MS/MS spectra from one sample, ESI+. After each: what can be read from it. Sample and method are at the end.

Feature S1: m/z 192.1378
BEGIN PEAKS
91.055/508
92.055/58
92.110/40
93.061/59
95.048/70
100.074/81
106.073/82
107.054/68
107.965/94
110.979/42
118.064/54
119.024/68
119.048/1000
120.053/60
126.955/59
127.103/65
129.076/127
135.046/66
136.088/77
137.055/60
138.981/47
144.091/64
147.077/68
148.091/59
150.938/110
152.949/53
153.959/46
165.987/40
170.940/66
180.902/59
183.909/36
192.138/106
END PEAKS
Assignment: Ion formula C12H18NO+; adduct and structure open. Class: Benzene and substituted derivatives. A better scan would help confirm this. Estimated probability 0.98. RT 6.0 min.
Annotated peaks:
- 192.138: C12H18NO+ (precursor)
- 119.048: C8H7O+
- 118.064: C8H8N+
- 100.074: C5H10NO+
- 95.048: C6H7O+
- 91.055: C7H7+

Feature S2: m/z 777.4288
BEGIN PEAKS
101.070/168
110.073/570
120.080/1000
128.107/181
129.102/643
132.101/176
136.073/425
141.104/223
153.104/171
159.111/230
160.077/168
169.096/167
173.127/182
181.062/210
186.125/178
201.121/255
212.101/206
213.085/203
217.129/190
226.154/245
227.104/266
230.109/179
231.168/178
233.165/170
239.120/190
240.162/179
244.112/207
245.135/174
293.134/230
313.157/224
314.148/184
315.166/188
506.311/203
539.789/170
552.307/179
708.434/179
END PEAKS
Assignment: Low-mass fragments fit 101.070 C4H9N2O+. No confident formula. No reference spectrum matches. RT 6.4 min.

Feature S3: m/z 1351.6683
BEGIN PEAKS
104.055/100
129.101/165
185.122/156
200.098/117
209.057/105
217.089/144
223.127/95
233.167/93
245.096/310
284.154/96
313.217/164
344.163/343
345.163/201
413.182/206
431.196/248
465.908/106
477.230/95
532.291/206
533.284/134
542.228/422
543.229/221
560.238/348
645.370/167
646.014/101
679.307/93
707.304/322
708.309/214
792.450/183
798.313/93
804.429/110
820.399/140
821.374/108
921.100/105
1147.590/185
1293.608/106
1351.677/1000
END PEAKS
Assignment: Best ion formula, uncertain: C63H95N14O17S+. Estimated probability 0.56. RT 6.4 min.
Structure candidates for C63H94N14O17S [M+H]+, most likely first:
- 39% CSCCC(NC(=O)C(C)NC(C)=O)C(=O)NC(C(=O)NC(CO)C(=O)NC(CCC(=O)O)C(=O)NC(Cc1ccccc1)C(=O)NC(CC(C)C)C(=O)NC(CCCCN)C(=O)NC(CCC(N)=O)C(=O)NC(C)C(=O)NC(Cc1c[nH]c2ccccc12)C(=O)O)C(C)C
- 61% something else
Annotated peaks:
- 1351.677: C63H95N14O17S+ (precursor)
- 1293.608: C61H89N12O17S+
- 233.167: C11H25N2OS+

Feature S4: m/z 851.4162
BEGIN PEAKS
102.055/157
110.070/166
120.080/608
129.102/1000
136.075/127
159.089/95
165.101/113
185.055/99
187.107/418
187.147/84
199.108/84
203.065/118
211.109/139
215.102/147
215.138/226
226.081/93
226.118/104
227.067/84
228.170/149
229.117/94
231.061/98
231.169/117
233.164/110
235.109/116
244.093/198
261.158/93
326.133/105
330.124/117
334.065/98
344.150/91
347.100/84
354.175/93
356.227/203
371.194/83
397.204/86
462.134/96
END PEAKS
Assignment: Low-mass fragments fit 120.080 C8H10N+, 102.055 C4H8NO2+. No confident formula. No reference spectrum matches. RT 6.4 min.

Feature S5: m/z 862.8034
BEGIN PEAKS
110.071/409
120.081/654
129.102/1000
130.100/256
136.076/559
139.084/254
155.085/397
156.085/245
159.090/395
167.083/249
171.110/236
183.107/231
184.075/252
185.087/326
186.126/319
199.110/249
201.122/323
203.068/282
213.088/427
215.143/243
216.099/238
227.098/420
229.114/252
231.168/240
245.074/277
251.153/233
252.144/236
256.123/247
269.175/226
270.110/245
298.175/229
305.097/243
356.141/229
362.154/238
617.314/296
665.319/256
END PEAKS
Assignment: Low-mass fragments fit 136.076 C8H10NO+, 120.081 C8H10N+. No confident formula. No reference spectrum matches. RT 6.4 min.

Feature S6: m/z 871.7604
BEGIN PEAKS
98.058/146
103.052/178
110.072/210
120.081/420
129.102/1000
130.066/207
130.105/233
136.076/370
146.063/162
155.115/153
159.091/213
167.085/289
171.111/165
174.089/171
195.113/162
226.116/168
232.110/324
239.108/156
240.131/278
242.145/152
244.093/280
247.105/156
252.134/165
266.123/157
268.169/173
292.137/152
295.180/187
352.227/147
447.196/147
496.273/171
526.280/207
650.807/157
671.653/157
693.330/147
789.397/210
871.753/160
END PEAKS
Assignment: Low-mass fragments fit 136.076 C8H10NO+, 130.066 C9H8N+, 120.081 C8H10N+. No confident formula. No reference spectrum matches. RT 6.5 min.

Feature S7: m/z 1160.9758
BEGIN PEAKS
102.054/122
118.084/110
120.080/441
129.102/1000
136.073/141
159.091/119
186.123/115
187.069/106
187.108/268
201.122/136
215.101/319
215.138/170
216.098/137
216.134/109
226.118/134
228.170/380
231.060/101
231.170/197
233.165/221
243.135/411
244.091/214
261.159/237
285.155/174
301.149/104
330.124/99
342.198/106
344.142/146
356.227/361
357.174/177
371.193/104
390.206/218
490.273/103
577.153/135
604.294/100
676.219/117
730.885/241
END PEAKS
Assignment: Low-mass fragments fit 159.091 C10H11N2+, 120.080 C8H10N+, 102.054 C4H8NO2+. No confident formula. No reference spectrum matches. RT 6.5 min.

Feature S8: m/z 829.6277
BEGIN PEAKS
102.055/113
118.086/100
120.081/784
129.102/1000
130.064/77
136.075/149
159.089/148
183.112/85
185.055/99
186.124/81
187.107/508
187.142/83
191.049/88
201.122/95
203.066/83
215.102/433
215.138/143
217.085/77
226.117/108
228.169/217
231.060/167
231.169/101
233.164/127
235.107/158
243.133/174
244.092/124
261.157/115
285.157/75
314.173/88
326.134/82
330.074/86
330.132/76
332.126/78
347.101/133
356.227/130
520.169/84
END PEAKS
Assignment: Low-mass fragments fit 120.081 C8H10N+, 118.086 C5H12NO2+, 102.055 C4H8NO2+. No confident formula. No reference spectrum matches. RT 6.5 min.

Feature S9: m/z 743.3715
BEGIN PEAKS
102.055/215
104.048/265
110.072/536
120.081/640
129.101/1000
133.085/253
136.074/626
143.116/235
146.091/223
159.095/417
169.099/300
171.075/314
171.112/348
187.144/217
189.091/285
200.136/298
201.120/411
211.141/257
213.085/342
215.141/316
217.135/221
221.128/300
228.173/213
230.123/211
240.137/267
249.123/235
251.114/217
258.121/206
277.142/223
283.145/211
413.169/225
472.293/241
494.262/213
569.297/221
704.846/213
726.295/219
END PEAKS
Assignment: Low-mass fragments fit 120.081 C8H10N+, 102.055 C4H8NO2+. No confident formula. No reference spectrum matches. RT 6.5 min.

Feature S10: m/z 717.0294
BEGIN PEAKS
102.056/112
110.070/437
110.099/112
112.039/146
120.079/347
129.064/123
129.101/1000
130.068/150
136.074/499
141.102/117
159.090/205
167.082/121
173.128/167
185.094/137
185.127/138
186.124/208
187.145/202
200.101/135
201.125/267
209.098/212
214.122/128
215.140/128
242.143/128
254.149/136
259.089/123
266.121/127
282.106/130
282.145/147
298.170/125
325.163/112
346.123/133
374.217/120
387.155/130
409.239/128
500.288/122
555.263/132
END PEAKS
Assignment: Low-mass fragments fit 112.039 C5H6NO2+, 102.056 C4H8NO2+. No confident formula. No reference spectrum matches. RT 6.6 min.

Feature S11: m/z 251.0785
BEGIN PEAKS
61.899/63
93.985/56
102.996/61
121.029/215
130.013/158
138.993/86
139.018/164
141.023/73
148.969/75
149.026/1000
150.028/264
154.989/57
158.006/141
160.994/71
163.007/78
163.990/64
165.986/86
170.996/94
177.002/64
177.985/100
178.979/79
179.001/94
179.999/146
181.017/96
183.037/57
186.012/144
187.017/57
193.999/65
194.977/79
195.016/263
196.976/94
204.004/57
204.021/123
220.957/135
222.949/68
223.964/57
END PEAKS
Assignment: Mass differences fit C4H8 to 195.016. Formula candidates: C8H16N2O5P+, score 0.11. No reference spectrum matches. RT 6.8 min.

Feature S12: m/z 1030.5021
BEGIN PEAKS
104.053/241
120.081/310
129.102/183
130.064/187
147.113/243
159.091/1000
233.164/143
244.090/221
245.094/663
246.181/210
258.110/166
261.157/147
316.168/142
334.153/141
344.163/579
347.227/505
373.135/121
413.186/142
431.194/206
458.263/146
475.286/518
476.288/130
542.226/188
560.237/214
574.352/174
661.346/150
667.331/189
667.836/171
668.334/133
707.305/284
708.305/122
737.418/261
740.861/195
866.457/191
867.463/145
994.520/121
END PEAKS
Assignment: Mass differences fit HCl to 994.520. Low-mass fragments fit 120.081 C8H10N+. No confident formula. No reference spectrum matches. RT 6.9 min.

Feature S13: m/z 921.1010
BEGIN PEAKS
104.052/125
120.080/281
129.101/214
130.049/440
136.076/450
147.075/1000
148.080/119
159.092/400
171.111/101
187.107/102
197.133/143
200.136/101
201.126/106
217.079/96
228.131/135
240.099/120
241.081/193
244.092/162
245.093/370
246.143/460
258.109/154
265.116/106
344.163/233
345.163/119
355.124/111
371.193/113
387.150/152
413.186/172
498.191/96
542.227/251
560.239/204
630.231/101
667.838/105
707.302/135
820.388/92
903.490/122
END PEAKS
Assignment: Low-mass fragments fit 147.075 C5H11N2O3+, 136.076 C8H10NO+. No confident formula. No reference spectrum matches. RT 6.9 min.

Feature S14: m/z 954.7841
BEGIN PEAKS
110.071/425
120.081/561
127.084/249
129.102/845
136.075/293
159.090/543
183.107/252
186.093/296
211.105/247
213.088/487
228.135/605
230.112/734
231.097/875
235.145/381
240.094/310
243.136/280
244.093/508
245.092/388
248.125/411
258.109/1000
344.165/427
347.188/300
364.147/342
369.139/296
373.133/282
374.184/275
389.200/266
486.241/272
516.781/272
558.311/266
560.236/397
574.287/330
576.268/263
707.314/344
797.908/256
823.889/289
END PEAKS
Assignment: Low-mass fragments fit 120.081 C8H10N+. No confident formula. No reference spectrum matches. RT 6.9 min.

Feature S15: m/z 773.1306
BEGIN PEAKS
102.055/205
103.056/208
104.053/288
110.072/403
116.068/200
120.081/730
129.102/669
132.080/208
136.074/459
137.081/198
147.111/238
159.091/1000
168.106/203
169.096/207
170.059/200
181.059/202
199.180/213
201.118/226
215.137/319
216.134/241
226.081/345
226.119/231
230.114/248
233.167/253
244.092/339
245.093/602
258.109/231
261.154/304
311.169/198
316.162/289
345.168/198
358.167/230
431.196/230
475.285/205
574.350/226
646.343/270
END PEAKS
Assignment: Low-mass fragments fit 120.081 C8H10N+, 102.055 C4H8NO2+. No confident formula. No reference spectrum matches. RT 7.0 min.

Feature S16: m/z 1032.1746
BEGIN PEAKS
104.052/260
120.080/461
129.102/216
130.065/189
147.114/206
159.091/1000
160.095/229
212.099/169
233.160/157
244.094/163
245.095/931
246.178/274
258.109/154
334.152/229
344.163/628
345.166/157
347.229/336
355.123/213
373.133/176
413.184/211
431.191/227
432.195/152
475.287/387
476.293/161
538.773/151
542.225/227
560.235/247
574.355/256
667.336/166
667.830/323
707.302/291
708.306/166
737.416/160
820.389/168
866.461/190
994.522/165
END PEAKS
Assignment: Low-mass fragments fit 130.065 C9H8N+, 120.080 C8H10N+. No confident formula. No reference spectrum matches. RT 7.0 min.

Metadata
Organism or sample type: Homo sapiens
Mass spectrometer: maXis
Study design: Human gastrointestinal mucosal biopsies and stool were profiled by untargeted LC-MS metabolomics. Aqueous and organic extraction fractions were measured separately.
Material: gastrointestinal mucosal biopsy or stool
Method: aqueous extract, maXis
Title: Human dataset
